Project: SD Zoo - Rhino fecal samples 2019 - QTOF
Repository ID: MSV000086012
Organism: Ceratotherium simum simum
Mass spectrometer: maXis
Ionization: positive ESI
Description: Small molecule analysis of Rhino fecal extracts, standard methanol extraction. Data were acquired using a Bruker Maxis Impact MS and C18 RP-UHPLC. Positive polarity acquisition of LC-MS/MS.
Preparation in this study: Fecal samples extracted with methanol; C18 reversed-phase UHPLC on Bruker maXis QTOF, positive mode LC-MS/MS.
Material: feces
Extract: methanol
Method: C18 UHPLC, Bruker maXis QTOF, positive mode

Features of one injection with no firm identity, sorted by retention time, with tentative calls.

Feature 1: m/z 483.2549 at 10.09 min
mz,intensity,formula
123.042,100,
237.110,83,
209.078,54,
181.084,52,
193.084,42,
179.068,41,
163.073,38,C8H12NaO2+
295.152,35,
483.257,34,C23H40NaO9+ (precursor)
223.095,33,C10H16NaO4+
197.078,31,
195.100,29,
221.114,27,C11H18NaO3+
251.124,26,C12H20NaO4+
177.088,25,C9H14NaO2+
267.120,25,C12H20NaO5+
481.244,22,
121.062,21,
235.131,20,
253.104,20,C11H18NaO5+
293.136,18,C14H22NaO5+
137.054,18,
-> Best ion formula, uncertain: C23H40NaO9+. A better scan would help confirm this.

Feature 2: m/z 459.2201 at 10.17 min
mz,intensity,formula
123.041,100,
137.058,71,
255.120,64,
197.078,51,
183.062,47,
181.083,45,
237.110,33,
269.135,32,C12H22NaO5+
138.065,28,
179.067,26,
121.062,25,
457.239,20,
239.091,19,C12H15O5+
165.052,18,C7H10NaO3+
329.152,18,
193.084,18,
256.126,17,
251.121,17,
271.117,16,
153.053,16,C6H10NaO3+
211.094,16,C9H16NaO4+
209.078,16,
-> Best ion formula, uncertain: C20H36NaO10+. Another ion of the same compound would help confirm this.

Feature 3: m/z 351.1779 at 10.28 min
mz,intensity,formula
293.136,100,C14H22NaO5+ (C3H6O lost)
351.176,71,C17H28NaO6+ (precursor)
235.094,67,C11H16NaO4+
349.184,36,
223.095,32,
123.041,30,
181.083,29,
291.156,27,C15H24NaO4+ (C2H4O2 lost)
179.067,19,
293.169,18,
209.078,16,
163.073,15,C8H12NaO2+
349.236,15,
235.129,14,
237.109,14,
295.148,14,
193.084,12,
294.137,12,
263.162,10,C14H24NaO3+ (C3H4O3 lost)
233.113,9,C12H18NaO3+
121.100,9,
263.126,9,
-> C17H28NaO6+; most likely C17H28O6 as [M+Na]+. No structure assigned. A better scan would help confirm this.
